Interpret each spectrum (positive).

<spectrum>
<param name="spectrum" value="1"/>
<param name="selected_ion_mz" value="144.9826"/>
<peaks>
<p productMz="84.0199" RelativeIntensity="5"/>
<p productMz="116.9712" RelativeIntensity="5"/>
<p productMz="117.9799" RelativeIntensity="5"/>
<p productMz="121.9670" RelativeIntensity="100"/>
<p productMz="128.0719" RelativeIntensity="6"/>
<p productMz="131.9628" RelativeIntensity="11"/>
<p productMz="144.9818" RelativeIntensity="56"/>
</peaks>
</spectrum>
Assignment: Likely inorganic or metal-containing ion. (p = 0.80). RT = 765 s

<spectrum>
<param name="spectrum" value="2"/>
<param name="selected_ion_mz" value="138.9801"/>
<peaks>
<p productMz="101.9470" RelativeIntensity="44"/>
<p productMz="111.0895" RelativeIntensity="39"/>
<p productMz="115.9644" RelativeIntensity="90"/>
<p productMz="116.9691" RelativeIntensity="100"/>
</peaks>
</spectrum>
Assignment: Likely inorganic or metal-containing ion. This scan alone may not settle the call. (p = 0.76). RT = 761 s

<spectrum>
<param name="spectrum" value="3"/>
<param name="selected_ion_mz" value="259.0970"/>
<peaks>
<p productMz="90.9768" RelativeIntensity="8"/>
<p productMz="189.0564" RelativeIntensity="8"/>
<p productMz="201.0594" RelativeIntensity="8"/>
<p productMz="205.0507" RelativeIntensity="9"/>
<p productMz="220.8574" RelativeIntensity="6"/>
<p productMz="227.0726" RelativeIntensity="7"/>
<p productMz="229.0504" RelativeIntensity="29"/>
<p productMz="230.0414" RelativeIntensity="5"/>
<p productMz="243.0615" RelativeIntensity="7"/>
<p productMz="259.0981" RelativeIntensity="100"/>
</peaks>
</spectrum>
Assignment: Ion formula probably C15H15O4+. RT = 750 s

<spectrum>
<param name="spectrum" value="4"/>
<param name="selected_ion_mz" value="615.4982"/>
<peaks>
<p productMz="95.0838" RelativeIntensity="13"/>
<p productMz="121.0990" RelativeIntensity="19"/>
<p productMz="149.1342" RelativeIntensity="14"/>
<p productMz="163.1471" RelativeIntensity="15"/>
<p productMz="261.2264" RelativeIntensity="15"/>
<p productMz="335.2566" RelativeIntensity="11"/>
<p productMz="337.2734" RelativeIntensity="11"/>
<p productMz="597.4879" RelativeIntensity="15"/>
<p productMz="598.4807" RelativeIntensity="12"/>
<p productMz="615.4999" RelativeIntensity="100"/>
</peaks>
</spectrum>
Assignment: Ion formula probably C39H67O5+. RT = 753 s

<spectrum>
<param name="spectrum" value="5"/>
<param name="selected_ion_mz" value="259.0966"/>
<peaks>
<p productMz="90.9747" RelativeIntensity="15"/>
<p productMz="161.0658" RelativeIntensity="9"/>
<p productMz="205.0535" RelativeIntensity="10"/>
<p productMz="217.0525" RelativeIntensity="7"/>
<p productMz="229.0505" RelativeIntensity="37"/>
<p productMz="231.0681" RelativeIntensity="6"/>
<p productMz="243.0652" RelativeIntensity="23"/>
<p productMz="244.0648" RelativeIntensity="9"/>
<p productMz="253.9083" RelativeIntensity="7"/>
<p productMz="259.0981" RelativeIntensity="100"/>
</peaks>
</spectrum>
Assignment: Composition C15H15O4+; not identified further. RT = 784 s

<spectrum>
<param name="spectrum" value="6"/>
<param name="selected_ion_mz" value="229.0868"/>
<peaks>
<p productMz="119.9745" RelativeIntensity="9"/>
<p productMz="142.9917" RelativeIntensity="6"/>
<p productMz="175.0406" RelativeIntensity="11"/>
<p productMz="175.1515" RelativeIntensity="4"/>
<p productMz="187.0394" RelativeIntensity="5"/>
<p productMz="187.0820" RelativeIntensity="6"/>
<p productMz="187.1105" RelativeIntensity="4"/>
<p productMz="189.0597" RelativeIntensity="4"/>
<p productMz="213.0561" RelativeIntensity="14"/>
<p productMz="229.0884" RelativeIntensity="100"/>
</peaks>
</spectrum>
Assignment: Precursor loses C3H6 to 187.0394. RT = 781 s

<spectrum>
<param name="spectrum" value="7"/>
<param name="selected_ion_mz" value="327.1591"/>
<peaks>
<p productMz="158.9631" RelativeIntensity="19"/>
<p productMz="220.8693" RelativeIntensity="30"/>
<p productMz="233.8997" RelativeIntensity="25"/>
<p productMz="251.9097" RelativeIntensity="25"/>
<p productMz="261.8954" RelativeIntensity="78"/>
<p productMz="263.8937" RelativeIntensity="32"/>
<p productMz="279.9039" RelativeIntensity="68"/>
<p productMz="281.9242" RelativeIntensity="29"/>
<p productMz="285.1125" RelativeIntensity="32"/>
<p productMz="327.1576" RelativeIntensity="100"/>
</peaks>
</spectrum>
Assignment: Composition C20H23O4+; not identified further. This scan alone may not settle the call. Much of the strong signal is not assigned to this ion. RT = 767 s

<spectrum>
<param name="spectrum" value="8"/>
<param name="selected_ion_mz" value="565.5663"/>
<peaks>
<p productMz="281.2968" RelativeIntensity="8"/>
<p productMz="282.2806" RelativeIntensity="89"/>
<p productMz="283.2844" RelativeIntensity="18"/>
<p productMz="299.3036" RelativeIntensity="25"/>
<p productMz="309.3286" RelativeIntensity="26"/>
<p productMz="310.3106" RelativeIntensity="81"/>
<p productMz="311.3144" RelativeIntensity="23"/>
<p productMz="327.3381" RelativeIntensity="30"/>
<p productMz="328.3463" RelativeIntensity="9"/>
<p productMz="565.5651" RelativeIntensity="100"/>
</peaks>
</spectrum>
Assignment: Likely N-[2-(hexadecanoylamino)ethyl]octadecanamide, CCCCCCCCCCCCCCCCCC(=O)NCCNC(=O)CCCCCCCCCCCCCCC or a close isomer (C36H72N2O2, [M+H]+). (p = 0.72). RT = 782 s.
Peak formulas, by exact mass: m/z 281.2968 C18H37N2+; m/z 282.2806 C18H36NO+; m/z 299.3036 C18H39N2O+; m/z 309.3286 C20H41N2+; m/z 310.3106 C20H40NO+; m/z 327.3381 C20H43N2O+; m/z 565.5651 C36H73N2O2+ precursor
Candidates for C36H72N2O2 [M+H]+, with the chance of each: N-[2-(hexadecanoylamino)ethyl]octadecanamide, CCCCCCCCCCCCCCCCCC(=O)NCCNC(=O)CCCCCCCCCCCCCCC, p=0.72; other, p=0.28

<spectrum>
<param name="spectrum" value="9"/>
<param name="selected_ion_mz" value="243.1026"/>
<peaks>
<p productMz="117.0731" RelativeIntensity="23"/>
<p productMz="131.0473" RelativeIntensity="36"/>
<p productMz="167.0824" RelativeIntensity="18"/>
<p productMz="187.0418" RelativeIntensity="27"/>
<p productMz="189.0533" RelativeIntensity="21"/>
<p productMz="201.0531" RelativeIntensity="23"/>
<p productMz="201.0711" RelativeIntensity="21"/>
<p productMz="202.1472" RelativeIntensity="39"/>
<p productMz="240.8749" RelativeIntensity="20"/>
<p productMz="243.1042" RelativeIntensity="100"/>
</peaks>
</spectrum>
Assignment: No confident match or formula. RT = 772 s

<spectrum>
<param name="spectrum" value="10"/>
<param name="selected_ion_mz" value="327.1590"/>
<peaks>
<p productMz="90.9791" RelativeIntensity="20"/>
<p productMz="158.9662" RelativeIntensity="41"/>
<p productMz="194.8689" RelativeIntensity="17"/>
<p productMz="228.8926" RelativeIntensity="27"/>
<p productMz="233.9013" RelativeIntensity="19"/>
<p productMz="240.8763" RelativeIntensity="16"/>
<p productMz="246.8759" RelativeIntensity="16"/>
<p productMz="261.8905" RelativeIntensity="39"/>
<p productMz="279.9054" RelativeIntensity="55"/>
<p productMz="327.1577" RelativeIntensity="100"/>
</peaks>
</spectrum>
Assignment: Ion formula probably C20H23O4+. This scan alone may not settle the call. Much of the strong signal is not assigned to this ion. RT = 790 s

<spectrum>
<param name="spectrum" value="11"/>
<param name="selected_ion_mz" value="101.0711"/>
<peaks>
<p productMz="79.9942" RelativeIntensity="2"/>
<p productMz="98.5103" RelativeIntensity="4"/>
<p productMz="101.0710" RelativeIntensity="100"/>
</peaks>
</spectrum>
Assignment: Ion formula probably C4H9N2O+. This scan alone may not settle the call. RT = 760 s

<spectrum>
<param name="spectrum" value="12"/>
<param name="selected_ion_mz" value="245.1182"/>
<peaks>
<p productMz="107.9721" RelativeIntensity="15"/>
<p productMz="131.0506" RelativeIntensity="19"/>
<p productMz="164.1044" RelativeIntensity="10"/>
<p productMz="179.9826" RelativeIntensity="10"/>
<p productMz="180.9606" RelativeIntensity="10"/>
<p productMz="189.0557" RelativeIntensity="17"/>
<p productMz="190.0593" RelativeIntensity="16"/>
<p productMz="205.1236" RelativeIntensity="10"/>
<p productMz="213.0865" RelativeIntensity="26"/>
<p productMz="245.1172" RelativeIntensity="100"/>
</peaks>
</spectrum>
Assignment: Composition C15H17O3+; not identified further. This scan alone may not settle the call. RT = 776 s

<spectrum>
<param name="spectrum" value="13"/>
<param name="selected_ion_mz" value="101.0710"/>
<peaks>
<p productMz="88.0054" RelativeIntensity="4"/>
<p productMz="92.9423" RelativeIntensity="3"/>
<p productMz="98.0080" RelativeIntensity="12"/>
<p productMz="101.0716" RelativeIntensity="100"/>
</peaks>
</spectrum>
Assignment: Ion formula probably C4H9N2O+. This scan alone may not settle the call. RT = 764 s

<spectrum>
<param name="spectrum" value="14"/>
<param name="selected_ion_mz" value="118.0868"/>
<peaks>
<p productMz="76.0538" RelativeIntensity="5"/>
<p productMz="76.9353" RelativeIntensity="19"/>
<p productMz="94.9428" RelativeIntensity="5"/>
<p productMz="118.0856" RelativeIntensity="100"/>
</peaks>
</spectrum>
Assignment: Ion formula probably C5H12NO2+. This scan alone may not settle the call. RT = 780 s

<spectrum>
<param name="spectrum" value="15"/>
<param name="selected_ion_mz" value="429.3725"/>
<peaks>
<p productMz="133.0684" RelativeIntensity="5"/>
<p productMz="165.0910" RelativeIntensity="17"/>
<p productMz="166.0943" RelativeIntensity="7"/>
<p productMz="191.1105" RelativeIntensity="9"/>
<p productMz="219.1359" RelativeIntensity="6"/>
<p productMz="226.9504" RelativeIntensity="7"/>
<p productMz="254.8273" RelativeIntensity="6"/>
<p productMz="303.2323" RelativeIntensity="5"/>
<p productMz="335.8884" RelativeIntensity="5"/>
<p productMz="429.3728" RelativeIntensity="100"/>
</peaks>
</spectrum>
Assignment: Ion formula probably C29H49O2+. RT = 755 s

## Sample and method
Source: Citrus sinensis
MS platform: maXis 4G
Preparation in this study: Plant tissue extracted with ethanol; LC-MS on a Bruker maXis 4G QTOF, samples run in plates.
Genotype: rootstock: Sour Orange
Health: Survivor
Material: Budwood
Hlb disease rating: 1.5
Strain: Parson Brown
Title: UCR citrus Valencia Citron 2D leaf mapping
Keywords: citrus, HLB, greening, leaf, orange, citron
